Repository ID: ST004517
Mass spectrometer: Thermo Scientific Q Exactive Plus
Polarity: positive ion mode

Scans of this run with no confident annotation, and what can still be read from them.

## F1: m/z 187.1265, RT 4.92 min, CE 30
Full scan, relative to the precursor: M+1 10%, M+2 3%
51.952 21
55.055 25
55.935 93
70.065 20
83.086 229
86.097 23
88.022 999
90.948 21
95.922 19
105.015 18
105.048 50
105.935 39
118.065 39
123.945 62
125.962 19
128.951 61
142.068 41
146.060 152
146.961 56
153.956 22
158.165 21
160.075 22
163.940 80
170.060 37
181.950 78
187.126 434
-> [M+H]+ of C9H18N2S; a weak lead is 3-cyclohexyl-1,1-dimethylthiourea, CN(C)C(=S)NC1CCCCC1 or something close to it.
Peak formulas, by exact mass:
m/z 187.126 precursor
m/z 142.068 C7H12NS+ (C2H7N lost)
m/z 105.048 C3H9N2S+ (C6H10 lost)
m/z 88.022 C3H6NS+ (C6H13N lost)
m/z 83.086 C6H11+
Chance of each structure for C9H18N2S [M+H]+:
3-cyclohexyl-1,1-dimethylthiourea, CN(C)C(=S)NC1CCCCC1, p=46%
something else, p=54%

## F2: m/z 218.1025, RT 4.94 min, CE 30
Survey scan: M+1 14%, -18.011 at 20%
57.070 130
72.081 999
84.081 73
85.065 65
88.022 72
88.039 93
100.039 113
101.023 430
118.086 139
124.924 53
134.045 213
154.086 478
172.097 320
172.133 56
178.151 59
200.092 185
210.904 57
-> [M+H]+ of C9H15NO5, probably 2-(3-carboxypropanoylamino)-3-methylbutanoic acid, CC(C)C(NC(=O)CCC(=O)O)C(=O)O. Likely class: Carboxylic acids and derivatives.
Peak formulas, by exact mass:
m/z 200.092 C9H14NO4+ (H2O lost)
m/z 172.097 C8H14NO3+ (CH2O2 lost)
m/z 154.086 C8H12NO2+ (CH2O2 + H2O lost)
m/z 134.045 C4H8NO4+ (C5H8O lost)
m/z 118.086 C5H12NO2+ from *NC(C(=O)O)C(C)C
m/z 101.023 C4H5O3+ from *C(=O)CCC(=O)O
m/z 100.039 C4H6NO2+
m/z 88.039 C3H6NO2+
m/z 85.065 C5H9O+
m/z 84.081 C5H10N+
m/z 72.081 C4H10N+ valine immonium
m/z 57.070 C4H9+
Chance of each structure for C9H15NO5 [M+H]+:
2-(3-carboxypropanoylamino)-3-methylbutanoic acid, CC(C)C(NC(=O)CCC(=O)O)C(=O)O, p=71%
something else, p=29%

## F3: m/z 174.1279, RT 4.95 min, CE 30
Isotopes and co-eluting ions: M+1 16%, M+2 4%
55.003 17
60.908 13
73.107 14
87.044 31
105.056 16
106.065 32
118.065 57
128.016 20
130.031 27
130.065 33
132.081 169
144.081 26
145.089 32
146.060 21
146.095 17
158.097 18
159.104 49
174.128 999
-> [M+H]+ of C12H15N; best candidate, uncertain: 2,2,4-Trimethyl-1,2-dihydroquinoline, CC1=CC(C)(C)Nc2ccccc21. Likely class: Quinolines and derivatives.
Peak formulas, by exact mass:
m/z 174.128 precursor
m/z 159.104 C11H13N+•
m/z 158.097 C11H12N+ (CH4 lost)
m/z 145.089 C10H11N+•
m/z 144.081 C10H10N+ (C2H6 lost)
m/z 132.081 C9H10N+ (C3H6 lost)
m/z 130.065 C9H8N+ (C3H8 lost)
m/z 118.065 C8H8N+ (C4H8 lost)
m/z 106.065 C7H8N+ (C5H8 lost)
Chance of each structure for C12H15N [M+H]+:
2,2,4-Trimethyl-1,2-dihydroquinoline, CC1=CC(C)(C)Nc2ccccc21, p=62%
something else, p=38%

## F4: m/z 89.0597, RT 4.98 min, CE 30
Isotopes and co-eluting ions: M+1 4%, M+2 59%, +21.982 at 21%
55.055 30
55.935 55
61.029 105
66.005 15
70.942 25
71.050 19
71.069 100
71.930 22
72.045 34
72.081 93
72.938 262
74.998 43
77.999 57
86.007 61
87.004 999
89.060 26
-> The ion is C4H9O2+. A better scan would help confirm this. Some main peaks are unassigned, so the spectrum may be mixed.

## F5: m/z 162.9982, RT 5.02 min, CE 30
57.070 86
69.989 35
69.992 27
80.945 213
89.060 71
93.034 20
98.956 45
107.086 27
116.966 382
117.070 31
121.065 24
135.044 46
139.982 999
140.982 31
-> Likely inorganic or metal-containing ion. The spectrum may be mixed.

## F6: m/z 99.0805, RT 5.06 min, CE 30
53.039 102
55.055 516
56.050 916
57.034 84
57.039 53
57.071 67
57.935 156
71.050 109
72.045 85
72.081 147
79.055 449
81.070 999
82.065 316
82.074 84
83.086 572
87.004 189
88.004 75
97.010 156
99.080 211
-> C6H11O+; most likely C6H10O as [M+H]+. No structure assigned. The spectrum may be mixed.

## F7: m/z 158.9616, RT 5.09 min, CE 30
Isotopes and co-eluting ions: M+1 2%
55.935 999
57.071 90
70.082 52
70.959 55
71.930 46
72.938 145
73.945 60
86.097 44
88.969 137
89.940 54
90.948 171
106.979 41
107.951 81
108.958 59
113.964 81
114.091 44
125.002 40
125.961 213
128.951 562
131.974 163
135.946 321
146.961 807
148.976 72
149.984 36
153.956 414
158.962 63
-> Likely inorganic or metal-containing ion.

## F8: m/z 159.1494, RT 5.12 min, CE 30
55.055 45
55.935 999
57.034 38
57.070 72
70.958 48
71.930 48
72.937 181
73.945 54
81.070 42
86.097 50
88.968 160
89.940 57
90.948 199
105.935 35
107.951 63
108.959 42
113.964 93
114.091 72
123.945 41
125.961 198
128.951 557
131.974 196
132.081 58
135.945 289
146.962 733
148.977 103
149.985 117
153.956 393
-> Likely inorganic or metal-containing ion. The spectrum may be mixed.

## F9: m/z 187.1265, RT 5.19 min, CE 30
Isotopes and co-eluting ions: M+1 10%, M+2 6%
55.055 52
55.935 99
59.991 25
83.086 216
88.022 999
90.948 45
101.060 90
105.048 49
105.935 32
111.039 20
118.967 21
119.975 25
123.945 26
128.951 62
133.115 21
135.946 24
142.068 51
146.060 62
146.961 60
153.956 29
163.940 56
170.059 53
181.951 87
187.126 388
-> [M+H]+ of C9H18N2S; a weak lead is 3-cyclohexyl-1,1-dimethylthiourea, CN(C)C(=S)NC1CCCCC1 or something close to it.
Peak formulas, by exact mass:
m/z 187.126 precursor
m/z 142.068 C7H12NS+ (C2H7N lost)
m/z 105.048 C3H9N2S+ (C6H10 lost)
m/z 88.022 C3H6NS+ (C6H13N lost)
m/z 83.086 C6H11+
m/z 55.055 C4H7+
Chance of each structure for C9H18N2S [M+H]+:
3-cyclohexyl-1,1-dimethylthiourea, CN(C)C(=S)NC1CCCCC1, p=46%
something else, p=54%

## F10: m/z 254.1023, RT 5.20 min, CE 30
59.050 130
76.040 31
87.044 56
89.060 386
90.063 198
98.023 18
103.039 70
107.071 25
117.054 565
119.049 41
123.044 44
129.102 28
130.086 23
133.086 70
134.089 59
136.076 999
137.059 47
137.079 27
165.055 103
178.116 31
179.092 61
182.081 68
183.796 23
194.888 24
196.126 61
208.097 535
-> [M+H]+ of C12H15NO5; best candidate, uncertain: N-Lactoyl-tyrosine (N-Lac-Tyr), CC(O)C(=O)NC(Cc1ccc(O)cc1)C(=O)O. The spectrum may be mixed.
Peak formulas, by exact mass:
m/z 208.097 C11H14NO3+ (CH2O2 lost)
m/z 182.081 C9H12NO3+ (C3H4O2 lost)
m/z 165.055 C9H9O3+ (C3H7NO2 lost)
m/z 137.059 C8H9O2+
m/z 136.076 C8H10NO+
m/z 123.044 C7H7O2+
m/z 119.049 C8H7O+
m/z 117.054 C5H9O3+
m/z 103.039 C4H7O3+
m/z 89.060 C4H9O2+
m/z 87.044 C4H7O2+
m/z 59.050 C3H7O+
Chance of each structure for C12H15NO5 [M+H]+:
N-Lactoyl-tyrosine (N-Lac-Tyr), CC(O)C(=O)NC(Cc1ccc(O)cc1)C(=O)O, p=51%
something else, p=49%

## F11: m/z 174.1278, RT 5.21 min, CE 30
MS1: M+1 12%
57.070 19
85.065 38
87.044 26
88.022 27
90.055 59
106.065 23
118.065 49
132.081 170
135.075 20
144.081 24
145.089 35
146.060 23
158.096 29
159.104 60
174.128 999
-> [M+H]+ of C12H15N; best candidate, uncertain: 2,2,4-Trimethyl-1,2-dihydroquinoline, CC1=CC(C)(C)Nc2ccccc21.
Peak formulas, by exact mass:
m/z 174.128 precursor
m/z 159.104 C11H13N+•
m/z 158.096 C11H12N+ (CH4 lost)
m/z 145.089 C10H11N+•
m/z 144.081 C10H10N+ (C2H6 lost)
m/z 132.081 C9H10N+ (C3H6 lost)
m/z 118.065 C8H8N+ (C4H8 lost)
m/z 106.065 C7H8N+ (C5H8 lost)
m/z 57.070 C4H9+
Chance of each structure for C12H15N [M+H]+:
2,2,4-Trimethyl-1,2-dihydroquinoline, CC1=CC(C)(C)Nc2ccccc21, p=63%
something else, p=37%

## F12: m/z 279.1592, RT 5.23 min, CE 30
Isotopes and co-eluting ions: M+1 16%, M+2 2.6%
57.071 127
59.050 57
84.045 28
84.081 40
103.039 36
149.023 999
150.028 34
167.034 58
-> [M+H]+ of C16H22O4; a weak lead is MEHP, CCCCC(CC)COC(=O)c1ccccc1C(=O)O or something close to it.
Peak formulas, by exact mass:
m/z 167.034 C8H7O4+
m/z 149.023 C8H5O3+
m/z 59.050 C3H7O+
m/z 57.071 C4H9+
Chance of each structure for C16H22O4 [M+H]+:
MEHP, CCCCC(CC)COC(=O)c1ccccc1C(=O)O, p=32%
Octyl hydrogen phthalate, CCCCCCCCOC(=O)c1ccccc1C(=O)O, p=4%
something else, p=64%

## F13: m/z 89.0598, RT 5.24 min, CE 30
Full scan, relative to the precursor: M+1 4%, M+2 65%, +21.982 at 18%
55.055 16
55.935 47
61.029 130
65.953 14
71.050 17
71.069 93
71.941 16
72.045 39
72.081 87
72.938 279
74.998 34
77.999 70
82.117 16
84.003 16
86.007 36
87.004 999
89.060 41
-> The ion is C4H9O2+. A better scan would help confirm this. Some main peaks are unassigned, so the spectrum may be mixed.

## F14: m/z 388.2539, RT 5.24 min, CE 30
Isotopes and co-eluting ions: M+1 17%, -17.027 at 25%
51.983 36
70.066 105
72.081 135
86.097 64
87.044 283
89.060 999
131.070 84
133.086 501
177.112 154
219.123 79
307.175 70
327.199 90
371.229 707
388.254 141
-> [M+NH4]+ of C16H34O9, probably Octaethylene glycol, OCCOCCOCCOCCOCCOCCOCCOCCO.
Peak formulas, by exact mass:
m/z 388.254 precursor
m/z 371.229 C16H35O9+ (NH3 lost)
m/z 307.175 C14H27O7+ (C2H11NO2 lost)
m/z 177.112 C8H17O4+ from *CCOCCOCCOCCO
m/z 131.070 C6H11O3+
m/z 89.060 C4H9O2+ from *CCOCCO
m/z 87.044 C4H7O2+
Chance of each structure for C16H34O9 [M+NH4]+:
Octaethylene glycol, OCCOCCOCCOCCOCCOCCOCCOCCO, p=89%
something else, p=11%

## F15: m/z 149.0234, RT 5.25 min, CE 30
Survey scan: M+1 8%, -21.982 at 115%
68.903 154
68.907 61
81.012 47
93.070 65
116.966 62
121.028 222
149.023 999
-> Ion formula probably C8H5O3+. May be an in-source fragment.

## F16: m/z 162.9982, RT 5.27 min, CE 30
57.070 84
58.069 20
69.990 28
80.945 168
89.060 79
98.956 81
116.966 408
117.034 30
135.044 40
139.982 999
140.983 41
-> Likely inorganic or metal-containing ion. The spectrum may be mixed.

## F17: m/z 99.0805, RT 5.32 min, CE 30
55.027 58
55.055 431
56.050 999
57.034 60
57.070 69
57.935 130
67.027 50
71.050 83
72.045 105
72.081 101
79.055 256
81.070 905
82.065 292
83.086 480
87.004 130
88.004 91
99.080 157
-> C6H11O+; most likely C6H10O as [M+H]+. No structure assigned. The spectrum may be mixed.

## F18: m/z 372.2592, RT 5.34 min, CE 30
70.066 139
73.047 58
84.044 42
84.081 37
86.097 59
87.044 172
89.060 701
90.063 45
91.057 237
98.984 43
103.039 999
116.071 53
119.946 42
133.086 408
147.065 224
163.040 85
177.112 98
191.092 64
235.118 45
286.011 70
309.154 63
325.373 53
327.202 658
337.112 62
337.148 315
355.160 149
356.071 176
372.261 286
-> Ion formula probably C16H38NO8+. The spectrum may be mixed.
Peak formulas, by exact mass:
m/z 372.261 precursor
m/z 327.202 C14H31O8+ (C2H7N lost)
m/z 191.092 C8H15O5+
m/z 177.112 C8H17O4+
m/z 147.065 C6H11O4+
m/z 103.039 C4H7O3+
m/z 89.060 C4H9O2+
m/z 87.044 C4H7O2+

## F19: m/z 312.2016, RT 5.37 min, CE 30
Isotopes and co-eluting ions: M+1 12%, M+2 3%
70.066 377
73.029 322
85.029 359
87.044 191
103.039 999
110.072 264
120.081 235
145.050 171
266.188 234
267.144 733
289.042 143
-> The ion is C13H30NO7+. A better scan would help confirm this.
Peak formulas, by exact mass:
m/z 267.144 C11H23O7+ (C2H7N lost)
m/z 145.050 C6H9O4+
m/z 103.039 C4H7O3+
m/z 87.044 C4H7O2+
m/z 85.029 C4H5O2+
m/z 73.029 C3H5O2+
